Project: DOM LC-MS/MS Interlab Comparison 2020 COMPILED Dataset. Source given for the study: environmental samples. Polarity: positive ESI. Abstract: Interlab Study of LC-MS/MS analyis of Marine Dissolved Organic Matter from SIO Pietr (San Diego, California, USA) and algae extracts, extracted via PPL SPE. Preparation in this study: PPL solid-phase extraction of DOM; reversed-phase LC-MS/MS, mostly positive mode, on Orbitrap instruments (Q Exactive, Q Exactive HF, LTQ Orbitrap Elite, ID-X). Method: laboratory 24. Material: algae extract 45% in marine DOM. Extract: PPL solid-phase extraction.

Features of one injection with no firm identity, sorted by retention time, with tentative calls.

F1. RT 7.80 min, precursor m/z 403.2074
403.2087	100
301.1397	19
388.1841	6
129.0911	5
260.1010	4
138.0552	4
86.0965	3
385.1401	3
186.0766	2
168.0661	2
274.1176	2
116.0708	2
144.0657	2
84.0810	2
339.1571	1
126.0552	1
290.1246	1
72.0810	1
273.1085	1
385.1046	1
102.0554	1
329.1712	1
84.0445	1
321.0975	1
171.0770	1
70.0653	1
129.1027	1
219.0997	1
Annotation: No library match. Ranked ion formulas (unconfirmed): C18H31N2O8+ (84% of fragment height). If C18H31N2O8+: main product ions: 329.1712 C15H25N2O6+, 301.1397 C13H21N2O6+, 290.1246 C12H20NO7+, 273.1085 C11H17N2O6+, 186.0766 C8H12NO4+, 171.0770 C7H11N2O3+, 168.0661 C8H10NO3+, 144.0657 C6H10NO3+, 138.0552 C7H8NO2+, 129.1027 C6H13N2O+, 129.0911 C7H13O2+, 126.0552 C6H8NO2+, 116.0708 C5H10NO2+, 102.0554 C4H8NO2+, 86.0965 C5H12N+, 84.0810 C5H10N+, 84.0445 C4H6NO+, 72.0810 C4H10N+, 70.0653 C4H8N+.

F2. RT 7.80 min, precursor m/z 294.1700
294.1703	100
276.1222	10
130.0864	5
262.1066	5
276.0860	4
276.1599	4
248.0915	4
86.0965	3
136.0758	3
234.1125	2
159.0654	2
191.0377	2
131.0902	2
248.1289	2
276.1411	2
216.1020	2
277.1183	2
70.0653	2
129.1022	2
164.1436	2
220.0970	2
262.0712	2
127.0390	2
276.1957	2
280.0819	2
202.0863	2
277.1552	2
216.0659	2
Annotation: Ion formula probably C16H24NO4+.

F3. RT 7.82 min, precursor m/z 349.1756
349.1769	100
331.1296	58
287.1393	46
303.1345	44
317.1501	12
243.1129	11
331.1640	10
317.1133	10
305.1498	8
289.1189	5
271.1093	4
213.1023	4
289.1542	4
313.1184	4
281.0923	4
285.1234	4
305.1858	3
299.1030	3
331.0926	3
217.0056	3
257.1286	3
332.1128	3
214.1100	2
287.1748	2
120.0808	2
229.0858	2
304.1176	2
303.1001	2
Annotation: Ion formula probably C18H25N2O5+. This spectrum alone may not be enough to confirm it.
Annotated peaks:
  213.1023 C13H13N2O+ loss of C5H12O4
  243.1129 C14H15N2O2+ loss of C4H10O3
  257.1286 C15H17N2O2+ loss of C3H8O3
  285.1234 C16H17N2O3+ loss of C2H8O2
  287.1393 C16H19N2O3+ loss of C2H6O2
  287.1748 C17H23N2O2+ loss of CH2O3
  289.1189 C15H17N2O4+ loss of C3H8O
  289.1542 C16H21N2O3+ loss of C2H4O2
  303.1345 C16H19N2O4+ loss of C2H6O
  305.1498 C16H21N2O4+ loss of C2H4O
  305.1858 C17H25N2O3+ loss of CO2
  317.1501 C17H21N2O4+ loss of CH4O
  349.1769 C18H25N2O5+ (precursor)

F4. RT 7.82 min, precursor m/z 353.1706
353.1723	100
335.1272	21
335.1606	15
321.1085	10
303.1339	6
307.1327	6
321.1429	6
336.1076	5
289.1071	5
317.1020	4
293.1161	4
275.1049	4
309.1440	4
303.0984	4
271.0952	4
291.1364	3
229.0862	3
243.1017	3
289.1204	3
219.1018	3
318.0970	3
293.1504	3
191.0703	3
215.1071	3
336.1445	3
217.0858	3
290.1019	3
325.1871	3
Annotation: Likely metal adduct ion.

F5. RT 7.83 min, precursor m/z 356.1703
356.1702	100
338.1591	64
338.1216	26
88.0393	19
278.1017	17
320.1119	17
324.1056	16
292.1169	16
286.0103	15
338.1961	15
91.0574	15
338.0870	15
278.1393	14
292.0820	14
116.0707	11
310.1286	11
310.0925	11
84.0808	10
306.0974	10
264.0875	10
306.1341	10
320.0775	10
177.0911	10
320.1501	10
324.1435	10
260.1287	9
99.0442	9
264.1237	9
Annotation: Ion formula probably C17H26NO7+.

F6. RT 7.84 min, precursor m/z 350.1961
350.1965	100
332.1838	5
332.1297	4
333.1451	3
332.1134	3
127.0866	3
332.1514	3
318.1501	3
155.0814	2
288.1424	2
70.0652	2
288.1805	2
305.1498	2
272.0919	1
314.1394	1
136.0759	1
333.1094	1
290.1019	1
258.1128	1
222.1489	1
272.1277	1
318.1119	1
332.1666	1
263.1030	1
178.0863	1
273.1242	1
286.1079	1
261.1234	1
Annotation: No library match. No formula scored well. Fragments with one fitting formula: 155.0814 C7H11N2O2+, 136.0759 C8H10NO+, 127.0866 C6H11N2O+, 70.0652 C4H8N+.

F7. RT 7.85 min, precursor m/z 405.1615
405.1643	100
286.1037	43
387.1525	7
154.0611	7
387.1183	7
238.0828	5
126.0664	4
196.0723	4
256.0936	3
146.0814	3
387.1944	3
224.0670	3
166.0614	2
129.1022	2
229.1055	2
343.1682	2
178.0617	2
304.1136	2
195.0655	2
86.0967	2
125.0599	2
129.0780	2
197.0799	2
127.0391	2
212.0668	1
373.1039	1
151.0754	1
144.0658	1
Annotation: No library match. Ranked ion formulas (unconfirmed): C15H25N4O9+ (86% of fragment height). If right, neutral C15H24N4O9, [M+H]+. If C15H25N4O9+: assigned ions: 387.1525 C15H23N4O8+, 304.1136 C11H18N3O7+, 286.1037 C11H16N3O6+, 256.0936 C10H14N3O5+, 238.0828 C10H12N3O4+, 224.0670 C9H10N3O4+, 196.0723 C8H10N3O3+, 195.0655 C10H11O4+, 178.0617 C8H8N3O2+, 166.0614 C7H8N3O2+, 154.0611 C6H8N3O2+, 146.0814 C6H12NO3+, 129.1022 C6H13N2O+, 126.0664 C5H8N3O+.

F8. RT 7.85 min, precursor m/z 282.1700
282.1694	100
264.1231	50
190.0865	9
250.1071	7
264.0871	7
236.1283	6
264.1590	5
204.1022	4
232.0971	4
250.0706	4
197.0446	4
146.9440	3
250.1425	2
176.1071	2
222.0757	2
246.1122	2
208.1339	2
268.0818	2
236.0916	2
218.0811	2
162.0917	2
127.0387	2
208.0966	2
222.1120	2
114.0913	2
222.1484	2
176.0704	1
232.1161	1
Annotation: Ion formula probably C15H24NO4+.

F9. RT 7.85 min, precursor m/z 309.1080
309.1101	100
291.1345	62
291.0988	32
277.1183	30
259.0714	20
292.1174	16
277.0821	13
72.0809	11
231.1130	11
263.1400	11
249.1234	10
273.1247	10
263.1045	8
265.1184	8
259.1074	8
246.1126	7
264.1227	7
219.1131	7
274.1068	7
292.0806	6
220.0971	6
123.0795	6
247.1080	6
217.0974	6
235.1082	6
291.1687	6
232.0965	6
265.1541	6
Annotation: Ion formula probably C14H17N2O6+. This spectrum alone may not be enough to confirm it.

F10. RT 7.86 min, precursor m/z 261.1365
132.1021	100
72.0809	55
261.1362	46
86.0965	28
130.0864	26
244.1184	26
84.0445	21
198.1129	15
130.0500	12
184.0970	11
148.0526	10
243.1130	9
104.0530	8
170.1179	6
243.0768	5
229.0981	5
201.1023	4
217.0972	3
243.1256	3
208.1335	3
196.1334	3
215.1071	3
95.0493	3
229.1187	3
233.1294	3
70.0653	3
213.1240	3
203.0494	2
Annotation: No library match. No formula scored well. Fragments with one fitting formula: 170.1179 C9H16NO2+, 132.1021 C6H14NO2+, 130.0864 C6H12NO2+, 86.0965 C5H12N+, 84.0445 C4H6NO+, 72.0809 C4H10N+.

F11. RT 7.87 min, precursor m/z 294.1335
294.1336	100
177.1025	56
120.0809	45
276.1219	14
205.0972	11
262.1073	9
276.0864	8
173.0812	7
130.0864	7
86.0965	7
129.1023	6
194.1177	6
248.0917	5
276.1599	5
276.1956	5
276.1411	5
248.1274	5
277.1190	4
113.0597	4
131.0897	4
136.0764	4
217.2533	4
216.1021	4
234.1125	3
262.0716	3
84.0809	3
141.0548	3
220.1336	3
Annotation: Ion formula probably C15H20NO5+.

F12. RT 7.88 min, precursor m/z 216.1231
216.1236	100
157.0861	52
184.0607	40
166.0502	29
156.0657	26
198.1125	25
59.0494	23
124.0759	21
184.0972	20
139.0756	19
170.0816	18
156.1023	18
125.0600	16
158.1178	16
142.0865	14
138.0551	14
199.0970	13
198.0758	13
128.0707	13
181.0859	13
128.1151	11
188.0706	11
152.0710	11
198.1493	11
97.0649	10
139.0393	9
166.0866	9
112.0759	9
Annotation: Likely formula C10H17NO4 ([M+H]+, ion C10H18NO4+).
Annotated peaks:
  59.0494 C3H7O+ loss of C7H11NO3
  97.0649 C6H9O+ loss of C4H9NO3
  112.0759 C6H10NO+ loss of C4H8O3
  124.0759 C7H10NO+ loss of C3H8O3
  125.0600 C7H9O2+ loss of C3H9NO2
  128.0707 C6H10NO2+ loss of C4H8O2
  138.0551 C7H8NO2+ loss of C3H10O2
  139.0393 C7H7O3+ loss of C3H11NO
  139.0756 C8H11O2+ loss of C2H7NO2
  142.0865 C7H12NO2+ loss of C3H6O2
  152.0710 C8H10NO2+ loss of C2H8O2
  156.0657 C7H10NO3+ loss of C3H8O
  156.1023 C8H14NO2+ loss of C2H4O2
  157.0861 C8H13O3+ loss of C2H5NO
  158.1178 C8H16NO2+ loss of C2H2O2
  166.0866 C9H12NO2+ loss of CH6O2
  170.0816 C8H12NO3+ loss of C2H6O
  181.0859 C10H13O3+ loss of H2O + NH3
  184.0972 C9H14NO3+ loss of CH4O
  198.1125 C10H16NO3+ loss of H2O
  199.0970 C10H15O4+ loss of NH3
  216.1236 C10H18NO4+ (precursor)

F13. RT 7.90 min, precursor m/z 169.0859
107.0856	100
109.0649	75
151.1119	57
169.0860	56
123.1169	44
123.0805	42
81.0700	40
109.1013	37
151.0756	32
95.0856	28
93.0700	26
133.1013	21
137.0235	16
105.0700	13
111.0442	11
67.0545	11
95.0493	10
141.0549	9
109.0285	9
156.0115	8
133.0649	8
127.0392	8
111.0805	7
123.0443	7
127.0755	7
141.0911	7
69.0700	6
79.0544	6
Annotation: Likely formula C9H12O3 ([M+H]+, ion C9H13O3+).
Annotated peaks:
  67.0545 C5H7+ loss of C4H6O3
  69.0700 C5H9+ loss of C4H4O3
  79.0544 C6H7+ loss of C3H6O3
  81.0700 C6H9+ loss of C3H4O3
  93.0700 C7H9+ loss of C2H4O3
  95.0493 C6H7O+ loss of C3H6O2
  95.0856 C7H11+ loss of C2H2O3
  105.0700 C8H9+ loss of CH2O2 + H2O
  107.0856 C8H11+ loss of CH2O3
  109.0285 C6H5O2+ loss of C3H8O
  109.0649 C7H9O+ loss of C2H4O2
  111.0442 C6H7O2+ loss of C3H6O
  111.0805 C7H11O+ loss of C2H2O2
  123.0443 C7H7O2+ loss of C2H6O
  123.0805 C8H11O+ loss of CH2O2
  127.0392 C6H7O3+ loss of C3H6
  127.0755 C7H11O2+ loss of C2H2O
  133.0649 C9H9O+ loss of 2 H2O
  141.0549 C7H9O3+ loss of C2H4
  141.0911 C8H13O2+ loss of CO
  151.0756 C9H11O2+ loss of H2O
  169.0860 C9H13O3+ (precursor)

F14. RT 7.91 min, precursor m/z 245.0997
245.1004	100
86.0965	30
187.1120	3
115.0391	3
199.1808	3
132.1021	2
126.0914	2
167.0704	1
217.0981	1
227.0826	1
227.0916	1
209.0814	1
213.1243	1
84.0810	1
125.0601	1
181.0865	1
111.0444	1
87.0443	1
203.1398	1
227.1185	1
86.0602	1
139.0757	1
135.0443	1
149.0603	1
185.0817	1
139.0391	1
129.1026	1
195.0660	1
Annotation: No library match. No formula scored well. Fragments with one fitting formula: 126.0914 C7H12NO+, 86.0965 C5H12N+.

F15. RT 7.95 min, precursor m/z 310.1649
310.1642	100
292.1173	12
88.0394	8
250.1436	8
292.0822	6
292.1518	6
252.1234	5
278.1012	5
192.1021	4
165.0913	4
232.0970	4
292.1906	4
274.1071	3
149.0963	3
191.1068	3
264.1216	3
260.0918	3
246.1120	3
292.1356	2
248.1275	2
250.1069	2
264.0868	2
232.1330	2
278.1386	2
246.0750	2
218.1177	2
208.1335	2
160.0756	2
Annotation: Composition C16H24NO5+; not identified further.
Annotated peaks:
  88.0394 C3H6NO2+
  149.0963 C10H13O+ loss of C6H11NO4
  160.0756 C10H10NO+ loss of C6H14O4
  165.0913 C10H13O2+ loss of C6H11NO3
  191.1068 C12H15O2+ loss of C4H9NO3
  192.1021 C11H14NO2+ loss of C5H10O3
  208.1335 C12H18NO2+ loss of C4H6O3
  218.1177 C13H16NO2+ loss of C3H8O3
  232.0970 C13H14NO3+ loss of C3H10O2
  232.1330 C14H18NO2+ loss of C2H6O3
  246.1120 C14H16NO3+ loss of C2H8O2
  248.1275 C14H18NO3+ loss of C2H6O2
  250.1069 C13H16NO4+ loss of C3H8O
  250.1436 C14H20NO3+ loss of C2H4O2
  252.1234 C13H18NO4+ loss of C3H6O
  278.1386 C15H20NO4+ loss of CH4O
  310.1642 C16H24NO5+ (precursor)

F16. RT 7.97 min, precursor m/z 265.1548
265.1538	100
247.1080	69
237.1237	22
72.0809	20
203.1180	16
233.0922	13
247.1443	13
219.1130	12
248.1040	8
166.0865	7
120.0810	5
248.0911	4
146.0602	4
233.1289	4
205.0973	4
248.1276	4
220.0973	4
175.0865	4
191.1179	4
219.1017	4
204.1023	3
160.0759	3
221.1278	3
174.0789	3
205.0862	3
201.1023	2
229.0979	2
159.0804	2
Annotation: Likely formula C14H20N2O3 ([M+H]+, ion C14H21N2O3+).
Annotated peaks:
  72.0809 C4H10N+ loss of C10H11NO3
  120.0810 C8H10N+ loss of C6H11NO3
  146.0602 C9H8NO+ loss of C5H13NO2
  160.0759 C10H10NO+ loss of C4H11NO2
  166.0865 C9H12NO2+ loss of C5H9NO
  175.0865 C10H11N2O+ loss of C4H10O2
  191.1179 C11H15N2O+ loss of C3H6O2
  203.1180 C12H15N2O+ loss of C2H6O2
  204.1023 C12H14NO2+ loss of C2H7NO
  205.0973 C11H13N2O2+ loss of C3H8O
  219.1017 C13H15O3+ loss of CH6N2
  219.1130 C12H15N2O2+ loss of C2H6O
  220.0973 C12H14NO3+ loss of C2H7N
  221.1278 C12H17N2O2+ loss of C2H4O
  233.1289 C13H17N2O2+ loss of CH4O
  237.1237 C12H17N2O3+ loss of C2H4
  247.1443 C14H19N2O2+ loss of H2O
  248.1276 C14H18NO3+ loss of NH3
  265.1538 C14H21N2O3+ (precursor)

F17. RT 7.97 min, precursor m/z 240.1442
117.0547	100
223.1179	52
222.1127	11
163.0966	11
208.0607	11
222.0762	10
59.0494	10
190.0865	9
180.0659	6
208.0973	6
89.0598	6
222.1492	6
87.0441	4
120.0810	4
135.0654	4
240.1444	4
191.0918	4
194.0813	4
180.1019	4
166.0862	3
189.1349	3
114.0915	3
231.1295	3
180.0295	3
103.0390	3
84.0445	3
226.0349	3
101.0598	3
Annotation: [M+NH4]+ of C9H18O6; a weak lead is methyl 2-[2-[2-(2-hydroxyethoxy)ethoxy]ethoxy]acetate, COC(=O)COCCOCCOCCO or something close to it. Likely class: Carboxylic acids and derivatives.
Annotated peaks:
  59.0494 C3H7O+ loss of C6H15NO5
  87.0441 C4H7O2+ loss of C5H15NO4
  89.0598 C4H9O2+ loss of C5H13NO4
  117.0547 C5H9O3+ loss of C4H13NO3
  135.0654 C5H11O4+ loss of C4H11NO2
  163.0966 C7H15O4+ loss of C2H7NO2
  223.1179 C9H19O6+ loss of NH3
  240.1444 C9H22NO6+ (precursor)
Chance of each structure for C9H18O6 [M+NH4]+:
  methyl 2-[2-[2-(2-hydroxyethoxy)ethoxy]ethoxy]acetate, COC(=O)COCCOCCOCCO: 0.44
  2-[2-(2-hydroxyethoxy)ethoxy]ethyl 2-methoxyacetate, COCC(=O)OCCOCCOCCO: 0.04
  none of these: 0.52

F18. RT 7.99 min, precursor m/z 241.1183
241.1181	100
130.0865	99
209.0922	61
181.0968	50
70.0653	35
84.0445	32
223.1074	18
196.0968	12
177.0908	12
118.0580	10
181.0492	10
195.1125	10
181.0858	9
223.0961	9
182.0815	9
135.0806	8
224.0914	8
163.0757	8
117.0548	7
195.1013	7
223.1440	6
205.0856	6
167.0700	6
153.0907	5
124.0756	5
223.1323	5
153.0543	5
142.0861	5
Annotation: Likely formula C11H16N2O4 ([M+H]+, ion C11H17N2O4+).
Annotated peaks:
  70.0653 C4H8N+ loss of C7H9NO4
  84.0445 C4H6NO+ loss of C7H11NO3
  117.0548 C5H9O3+ loss of C6H8N2O
  124.0756 C7H10NO+ loss of C4H7NO3
  130.0865 C6H12NO2+ loss of C5H5NO2
  135.0806 C9H11O+ loss of C2H6N2O3
  142.0861 C7H12NO2+ loss of C4H5NO2
  153.0543 C8H9O3+ loss of C3H8N2O
  153.0907 C9H13O2+ loss of C2H4N2O2
  163.0757 C10H11O2+ loss of CH6N2O2
  167.0700 C9H11O3+ loss of C2H6N2O
  181.0492 C9H9O4+ loss of C2H8N2
  181.0858 C10H13O3+ loss of CH4N2O
  181.0968 C9H13N2O2+ loss of C2H4O2
  182.0815 C9H12NO3+ loss of C2H5NO
  195.1125 C10H15N2O2+ loss of CH2O2
  196.0968 C10H14NO3+ loss of CH3NO
  209.0922 C10H13N2O3+ loss of CH4O
  223.1074 C11H15N2O3+ loss of H2O
  224.0914 C11H14NO4+ loss of NH3
  241.1181 C11H17N2O4+ (precursor)

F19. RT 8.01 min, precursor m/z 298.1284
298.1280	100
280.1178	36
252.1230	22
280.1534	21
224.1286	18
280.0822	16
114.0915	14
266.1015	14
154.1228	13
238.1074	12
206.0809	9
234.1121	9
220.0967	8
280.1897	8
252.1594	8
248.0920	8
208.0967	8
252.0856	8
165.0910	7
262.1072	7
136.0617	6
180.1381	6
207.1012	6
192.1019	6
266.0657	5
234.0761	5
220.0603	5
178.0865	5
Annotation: Likely formula C14H19NO6 ([M+H]+, ion C14H20NO6+).
Annotated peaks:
  114.0915 C6H12NO+ loss of C8H8O5
  154.1228 C9H16NO+ loss of C5H4O5
  165.0910 C10H13O2+ loss of C4H7NO4
  178.0865 C10H12NO2+ loss of C4H8O4
  180.1381 C11H18NO+ loss of C3H2O5
  192.1019 C11H14NO2+ loss of C3H6O4
  206.0809 C11H12NO3+ loss of C3H8O3
  207.1012 C12H15O3+ loss of C2H5NO3
  208.0967 C11H14NO3+ loss of C3H6O3
  220.0603 C11H10NO4+ loss of C3H10O2
  220.0967 C12H14NO3+ loss of C2H6O3
  224.1286 C12H18NO3+ loss of C2H2O3
  234.0761 C12H12NO4+ loss of C2H8O2
  234.1121 C13H16NO3+ loss of CH2O2 + H2O
  238.1074 C12H16NO4+ loss of C2H4O2
  248.0920 C13H14NO4+ loss of CH6O2
  252.1230 C13H18NO4+ loss of CH2O2
  262.1072 C14H16NO4+ loss of 2 H2O
  280.1178 C14H18NO5+ loss of H2O
  298.1280 C14H20NO6+ (precursor)
